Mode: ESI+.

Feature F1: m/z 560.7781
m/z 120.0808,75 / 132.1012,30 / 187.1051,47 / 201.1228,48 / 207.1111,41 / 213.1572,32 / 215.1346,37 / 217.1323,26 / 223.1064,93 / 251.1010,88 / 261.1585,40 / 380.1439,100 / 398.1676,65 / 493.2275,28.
Fragments with one fitting formula: 120.0808 C8H10N+. Commonly read as 120.0808 (phenylalanine immonium), though other structures fit. No confident formula. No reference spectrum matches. Retention time: 4.0 min.

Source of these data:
Organism or sample type: Mus musculus
Mass spectrometer: maXis 4G
Run details: treatment: vehicle; extract: methanol-water (7:3); material: caecum
Study: Bile acids gavage experiment
Repository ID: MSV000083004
